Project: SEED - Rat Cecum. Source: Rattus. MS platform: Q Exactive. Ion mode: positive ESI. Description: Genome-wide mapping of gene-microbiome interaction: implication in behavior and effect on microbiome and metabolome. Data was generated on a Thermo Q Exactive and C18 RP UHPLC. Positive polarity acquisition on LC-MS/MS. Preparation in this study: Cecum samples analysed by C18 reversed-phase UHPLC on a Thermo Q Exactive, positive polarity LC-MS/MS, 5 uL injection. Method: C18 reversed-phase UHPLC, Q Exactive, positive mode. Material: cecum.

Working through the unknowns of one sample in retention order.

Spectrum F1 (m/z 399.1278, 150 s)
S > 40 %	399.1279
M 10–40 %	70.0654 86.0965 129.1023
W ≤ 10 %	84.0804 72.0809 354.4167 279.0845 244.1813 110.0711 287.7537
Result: Likely Riboflavin, Cc1cc2nc3c(=O)[nH]c(=O)nc-3n(CC(O)C(O)C(O)CO)c2cc1C (C17H20N4O6, [M+Na]+). Likely class: Pteridines and derivatives. (p = 0.81).
Peak assignments: 70.0654 = C4H8N+; 72.0809 = C4H10N+; 84.0804 = C5H10N+; 86.0965 = C5H12N+; 110.0711 = C5H8N3+; 129.1023 = C6H13N2O+; 399.1279 = C17H20N4NaO6+ precursor
Possible structures for C17H20N4O6 [M+Na]+ (probability): Riboflavin, Cc1cc2nc3c(=O)[nH]c(=O)nc-3n(CC(O)C(O)C(O)CO)c2cc1C (81%); other (19%)

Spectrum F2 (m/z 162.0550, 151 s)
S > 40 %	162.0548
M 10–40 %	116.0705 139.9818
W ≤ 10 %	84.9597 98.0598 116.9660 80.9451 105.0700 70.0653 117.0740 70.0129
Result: Ion formula probably C9H8NO2+. This scan alone may not settle the call.

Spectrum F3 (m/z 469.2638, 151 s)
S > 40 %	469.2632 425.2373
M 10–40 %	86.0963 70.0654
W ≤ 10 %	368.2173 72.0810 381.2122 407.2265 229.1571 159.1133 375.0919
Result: Ion formula probably C20H38N4NaO7+. Another ion of the same compound would help confirm this. (p = 0.85).
Peak assignments: 70.0654 = C4H8N+; 72.0810 = C4H10N+; 86.0963 = C5H12N+; 229.1571 = C14H19N3+•; 368.2173 = C18H30N3O5+; 381.2122 = C18H29N4O5+ loss of C2H9NaO2; 407.2265 = C18H32N4NaO5+ loss of C2H6O2; 425.2373 = C18H34N4NaO6+ loss of C2H4O; 469.2632 = C20H38N4NaO7+ precursor

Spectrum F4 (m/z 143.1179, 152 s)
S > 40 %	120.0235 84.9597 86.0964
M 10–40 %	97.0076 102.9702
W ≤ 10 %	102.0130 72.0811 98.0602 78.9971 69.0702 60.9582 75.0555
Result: Likely formula C7H14N2O ([M+H]+, ion C7H15N2O+). Some main peaks are unassigned, so the spectrum may be mixed.

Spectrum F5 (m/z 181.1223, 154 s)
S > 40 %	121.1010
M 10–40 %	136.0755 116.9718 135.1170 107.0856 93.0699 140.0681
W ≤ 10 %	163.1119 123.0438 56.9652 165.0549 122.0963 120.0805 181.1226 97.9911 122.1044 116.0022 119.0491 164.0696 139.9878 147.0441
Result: Likely formula C11H16O2 ([M+H]+, ion C11H17O2+). (p = 0.81).
Peak assignments: 93.0699 = C7H9+ loss of C4H8O2; 107.0856 = C8H11+ loss of C3H6O2; 121.1010 = C9H13+ loss of C2H4O2; 123.0438 = C7H7O2+ loss of C4H10; 135.1170 = C10H15+ loss of CH2O2; 163.1119 = C11H15O+ loss of H2O; 181.1226 = C11H17O2+ precursor
Possible structures for C11H16O2 [M+H]+ (probability): Dihydroactinidiolide, CC1(C)CCCC2(C)OC(=O)C=C12 (29%); 5,6,7a-trimethyl-3,3a,4,7-tetrahydro-1-benzofuran-2-one, CC1=C(C)CC2(C)OC(=O)CC2C1 (8%); O=C1CC2CCCC3CCCC32O1 (5%); 6,6,8-trimethyl-2-oxabicyclo[3.3.1]non-7-en-3-one, CC1=CC(C)(C)C2CC(=O)OC1C2 (4%); 7-oxatricyclo[4.3.3.01,6]dodecan-8-one, O=C1CC23CCCCC2(CCC3)O1 (3%); other (51%)

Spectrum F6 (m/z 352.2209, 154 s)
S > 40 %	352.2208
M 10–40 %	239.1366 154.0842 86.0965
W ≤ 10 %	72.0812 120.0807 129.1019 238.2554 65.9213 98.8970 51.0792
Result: Ion formula probably C16H31N3NaO4+. (p = 0.69).
Peak assignments: 72.0812 = C4H10N+; 86.0965 = C5H12N+; 120.0807 = C8H10N+; 129.1019 = C6H13N2O+; 154.0842 = C6H13NNaO2+; 239.1366 = C10H20N2NaO3+; 352.2208 = C16H31N3NaO4+ precursor

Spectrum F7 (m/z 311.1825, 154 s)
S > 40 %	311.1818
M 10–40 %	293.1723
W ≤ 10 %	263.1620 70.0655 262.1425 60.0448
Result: Ion formula probably C15H28NaO5+. (p = 0.51).
Peak assignments: 263.1620 = C14H24NaO3+ loss of CH4O2; 293.1723 = C15H26NaO4+ loss of H2O; 311.1818 = C15H28NaO5+ precursor

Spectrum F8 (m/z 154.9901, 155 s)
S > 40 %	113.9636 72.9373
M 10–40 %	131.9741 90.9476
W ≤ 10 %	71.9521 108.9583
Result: Likely inorganic or metal-containing ion. (p = 0.80)

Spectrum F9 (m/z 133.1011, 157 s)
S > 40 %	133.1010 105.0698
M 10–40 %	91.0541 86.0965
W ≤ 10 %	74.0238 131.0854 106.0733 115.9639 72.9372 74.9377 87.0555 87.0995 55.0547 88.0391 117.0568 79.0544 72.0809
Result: Losses from the precursor: C2H4 to 105.0698, C3H6 to 91.0541. Small ions: 131.0854 C10H11+, 105.0698 C8H9+, 91.0541 C7H7+. Commonly read as 91.0541 (benzyl or tropylium), though other structures fit.

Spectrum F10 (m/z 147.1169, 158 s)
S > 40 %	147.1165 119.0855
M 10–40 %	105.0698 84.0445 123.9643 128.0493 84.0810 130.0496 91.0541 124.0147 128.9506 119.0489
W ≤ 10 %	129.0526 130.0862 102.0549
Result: Losses from the precursor: C2H4 to 119.0855, C3H6 to 105.0698, C4H8 to 91.0541. Small ions: 119.0855 C9H11+, 105.0698 C8H9+, 91.0541 C7H7+. Commonly read as 91.0541 (benzyl or tropylium), though other structures fit.

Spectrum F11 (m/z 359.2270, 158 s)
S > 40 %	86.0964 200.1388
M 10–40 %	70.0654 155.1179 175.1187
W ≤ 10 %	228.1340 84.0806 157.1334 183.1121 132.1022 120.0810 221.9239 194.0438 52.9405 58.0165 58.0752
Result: Tentatively Asn-Ile-Leu, CCC(C)C(NC(=O)C(N)CC(N)=O)C(=O)NC(CC(C)C)C(=O)O or a related isomer (C16H30N4O5, [M+H]+). Likely class: Polypeptides. (p = 0.51).
Peak assignments: 70.0654 = C4H8N+; 84.0806 = C5H10N+; 86.0964 = C5H12N+; 120.0810 = C8H10N+; 132.1022 = C6H14NO2+; 155.1179 = C8H15N2O+; 157.1334 = C8H17N2O+; 175.1187 = C6H15N4O2+; 183.1121 = C9H15N2O2+; 194.0438 = C9H8NO4+; 200.1388 = C9H18N3O2+; 228.1340 = C10H18N3O3+

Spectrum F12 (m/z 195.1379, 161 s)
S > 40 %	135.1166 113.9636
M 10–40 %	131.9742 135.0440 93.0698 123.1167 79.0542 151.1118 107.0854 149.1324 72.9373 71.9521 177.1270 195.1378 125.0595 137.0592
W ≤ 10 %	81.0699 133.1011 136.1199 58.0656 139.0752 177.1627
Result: Likely formula C12H18O2 ([M+H]+, ion C12H19O2+). (p = 0.77).
Peak assignments: 79.0542 = C6H7+; 81.0699 = C6H9+; 93.0698 = C7H9+; 107.0854 = C8H11+ loss of C4H8O2; 123.1167 = C9H15+ loss of C3H4O2; 125.0595 = C7H9O2+ loss of C5H10; 133.1011 = C10H13+ loss of C2H6O2; 135.1166 = C10H15+ loss of C2H4O2; 137.0592 = C8H9O2+ loss of C4H10; 139.0752 = C8H11O2+ loss of C4H8; 149.1324 = C11H17+ loss of CH2O2; 151.1118 = C10H15O+ loss of C2H4O; 177.1270 = C12H17O+ loss of H2O; 195.1378 = C12H19O2+ precursor
Possible structures for C12H18O2 [M+H]+ (probability): C=C(C)C1CC=C(C)C(OC(C)=O)C1 (41%); other (59%)

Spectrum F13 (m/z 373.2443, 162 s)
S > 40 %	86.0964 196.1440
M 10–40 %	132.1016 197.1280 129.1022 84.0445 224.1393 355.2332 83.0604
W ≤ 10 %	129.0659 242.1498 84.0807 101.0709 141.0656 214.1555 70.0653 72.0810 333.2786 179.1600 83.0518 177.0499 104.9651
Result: Tentatively Gln-Leu-Ile, CCC(C)C(NC(=O)C(CC(C)C)NC(=O)C(N)CCC(N)=O)C(=O)O or a related isomer (C17H32N4O5, [M+H]+). (p = 0.52).
Peak assignments: 83.0604 = C4H7N2+; 84.0445 = C4H6NO+; 84.0807 = C5H10N+; 86.0964 = C5H12N+; 101.0709 = C4H9N2O+; 129.0659 = C5H9N2O2+; 129.1022 = C6H13N2O+; 132.1016 = C6H14NO2+; 141.0656 = C6H9N2O2+; 196.1440 = C10H18N3O+; 197.1280 = C10H17N2O2+; 214.1555 = C10H20N3O2+; 224.1393 = C11H18N3O2+; 242.1498 = C11H20N3O3+; 355.2332 = C17H31N4O4+ loss of H2O
Possible structures for C17H32N4O5 [M+H]+ (probability): Gln-Ile-Leu, CCC(C)C(NC(=O)C(N)CCC(N)=O)C(=O)NC(CC(C)C)C(=O)O (8%); Gln-Leu-Ile, CCC(C)C(NC(=O)C(CC(C)C)NC(=O)C(N)CCC(N)=O)C(=O)O (5%); Gln-Leu-Leu, CC(C)CC(NC(=O)C(CC(C)C)NC(=O)C(N)CCC(N)=O)C(=O)O (5%); other (82%)

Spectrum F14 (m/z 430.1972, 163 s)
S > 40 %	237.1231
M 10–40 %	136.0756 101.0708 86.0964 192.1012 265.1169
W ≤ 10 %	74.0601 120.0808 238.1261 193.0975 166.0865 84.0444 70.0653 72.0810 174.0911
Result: Likely Thr-Tyr-Phe, CC(O)C(N)C(=O)NC(Cc1ccc(O)cc1)C(=O)NC(Cc1ccccc1)C(=O)O or a close isomer (C22H27N3O6, [M+H]+). (p = 0.74).
Peak assignments: 74.0601 = C3H8NO+; 84.0444 = C4H6NO+; 86.0964 = C5H12N+; 101.0708 = C4H9N2O+; 120.0808 = C8H10N+; 136.0756 = C8H10NO+; 166.0865 = C9H12NO2+; 192.1012 = C11H14NO2+; 193.0975 = C10H13N2O2+; 237.1231 = C12H17N2O3+
Possible structures for C22H27N3O6 [M+H]+ (probability): Thr-Tyr-Phe, CC(O)C(N)C(=O)NC(Cc1ccc(O)cc1)C(=O)NC(Cc1ccccc1)C(=O)O (74%); other (26%)

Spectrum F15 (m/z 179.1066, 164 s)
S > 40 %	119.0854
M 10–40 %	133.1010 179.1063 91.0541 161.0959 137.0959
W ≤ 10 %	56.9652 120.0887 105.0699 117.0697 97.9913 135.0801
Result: Likely formula C11H14O2 ([M+H]+, ion C11H15O2+). (p = 0.78).
Peak assignments: 91.0541 = C7H7+ loss of C4H8O2; 105.0699 = C8H9+ loss of C3H6O2; 119.0854 = C9H11+ loss of C2H4O2; 133.1010 = C10H13+ loss of CH2O2; 137.0959 = C9H13O+ loss of C2H2O; 161.0959 = C11H13O+ loss of H2O; 179.1063 = C11H15O2+ precursor

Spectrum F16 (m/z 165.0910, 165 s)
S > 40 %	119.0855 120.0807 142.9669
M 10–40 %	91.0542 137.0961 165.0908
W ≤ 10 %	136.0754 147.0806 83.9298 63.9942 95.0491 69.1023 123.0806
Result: Losses from the precursor: CO to 137.0961, CH2O2 to 119.0855. Small ions: 137.0961 C9H13O+, 136.0754 C8H10NO+, 120.0807 C8H10N+, 119.0855 C9H11+, 91.0542 C7H7+. Commonly read as 120.0807 (phenylalanine immonium), 91.0542 (benzyl or tropylium), though other structures fit.

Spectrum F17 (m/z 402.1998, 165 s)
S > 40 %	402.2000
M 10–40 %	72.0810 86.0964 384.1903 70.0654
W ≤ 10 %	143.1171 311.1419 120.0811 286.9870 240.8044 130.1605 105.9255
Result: Likely formula C19H29N3O5 ([M+Na]+, ion C19H29N3NaO5+). Another ion of the same compound would help confirm this. (p = 0.74).
Peak assignments: 70.0654 = C4H8N+; 72.0810 = C4H10N+; 86.0964 = C5H12N+; 120.0811 = C8H10N+; 143.1171 = C7H15N2O+; 384.1903 = C19H27N3NaO4+ loss of H2O; 402.2000 = C19H29N3NaO5+ precursor

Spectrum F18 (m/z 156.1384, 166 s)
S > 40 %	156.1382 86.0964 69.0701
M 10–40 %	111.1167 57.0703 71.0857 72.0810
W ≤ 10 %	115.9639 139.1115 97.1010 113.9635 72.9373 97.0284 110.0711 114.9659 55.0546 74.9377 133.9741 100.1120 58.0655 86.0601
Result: A weak lead: FA 9:1 amide, C9H17NO, [M+H]+. (p = 0.52).
Peak assignments: 55.0546 = C4H7+; 57.0703 = C4H9+ loss of C5H9NO; 69.0701 = C5H9+ loss of C4H9NO; 71.0857 = C5H11+ loss of C4H7NO; 72.0810 = C4H10N+ loss of C5H8O; 86.0964 = C5H12N+ loss of C4H6O; 97.1010 = C7H13+ loss of C2H5NO; 111.1167 = C8H15+ loss of CH3NO; 139.1115 = C9H15O+ loss of NH3; 156.1382 = C9H18NO+ precursor

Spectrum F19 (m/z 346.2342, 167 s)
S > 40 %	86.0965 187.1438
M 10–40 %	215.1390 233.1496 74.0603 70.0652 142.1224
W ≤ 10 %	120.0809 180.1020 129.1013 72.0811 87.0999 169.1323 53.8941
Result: Tentatively Thr-Leu-Ile, CCC(C)C(NC(=O)C(CC(C)C)NC(=O)C(N)C(C)O)C(=O)O or a related isomer (C16H31N3O5, [M+H]+). Likely class: Polypeptides. (p = 0.52).
Peak assignments: 70.0652 = C4H8N+; 72.0811 = C4H10N+; 74.0603 = C3H8NO+; 86.0965 = C5H12N+; 120.0809 = C8H10N+; 129.1013 = C6H13N2O+; 142.1224 = C8H16NO+; 180.1020 = C10H14NO2+; 187.1438 = C9H19N2O2+; 215.1390 = C10H19N2O3+; 233.1496 = C10H21N2O4+
Possible structures for C16H31N3O5 [M+H]+ (probability): Thr-Ile-Ile, CCC(C)C(NC(=O)C(NC(=O)C(N)C(C)O)C(C)CC)C(=O)O (13%); Thr-Ile-Leu, CCC(C)C(NC(=O)C(N)C(C)O)C(=O)NC(CC(C)C)C(=O)O (7%); Thr-Leu-Ile, CCC(C)C(NC(=O)C(CC(C)C)NC(=O)C(N)C(C)O)C(=O)O (5%); other (75%)

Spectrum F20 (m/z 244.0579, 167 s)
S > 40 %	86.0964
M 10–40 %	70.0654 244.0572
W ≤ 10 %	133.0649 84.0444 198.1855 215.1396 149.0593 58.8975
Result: Ion formula C11H11NNaO4+; adduct and structure open. Another ion of the same compound would help confirm this. Some main peaks are unassigned, so the spectrum may be mixed.

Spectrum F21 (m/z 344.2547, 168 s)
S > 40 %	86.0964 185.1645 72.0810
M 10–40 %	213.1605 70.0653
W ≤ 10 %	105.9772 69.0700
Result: Tentatively Val-Leu-Ile, CCC(C)C(NC(=O)C(CC(C)C)NC(=O)C(N)C(C)C)C(=O)O or a related isomer (C17H33N3O4, [M+H]+). Likely class: Polypeptides. (p = 0.52).
Peak assignments: 70.0653 = C4H8N+; 72.0810 = C4H10N+; 86.0964 = C5H12N+; 185.1645 = C10H21N2O+; 213.1605 = C11H21N2O2+
Possible structures for C17H33N3O4 [M+H]+ (probability): Val-Ile-Ile, CCC(C)C(NC(=O)C(NC(=O)C(N)C(C)C)C(C)CC)C(=O)O (6%); Val-Ile-Leu, CCC(C)C(NC(=O)C(N)C(C)C)C(=O)NC(CC(C)C)C(=O)O (4%); Val-Leu-Ile, CCC(C)C(NC(=O)C(CC(C)C)NC(=O)C(N)C(C)C)C(=O)O (3%); other (87%)

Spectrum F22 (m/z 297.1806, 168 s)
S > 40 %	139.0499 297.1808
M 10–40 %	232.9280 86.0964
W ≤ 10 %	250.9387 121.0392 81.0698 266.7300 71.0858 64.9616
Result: Likely formula C15H24N2O4 ([M+H]+, ion C15H25N2O4+). This scan alone may not settle the call. (p = 0.76).
Peak assignments: 71.0858 = C5H11+; 81.0698 = C6H9+; 86.0964 = C5H12N+; 121.0392 = C6H5N2O+; 139.0499 = C6H7N2O2+; 297.1808 = C15H25N2O4+ precursor
Possible structures for C15H24N2O4 [M+H]+ (probability): CCOC(=O)c1cnn(C)c1COC1CCCC(OC)C1 (10%); other (90%)
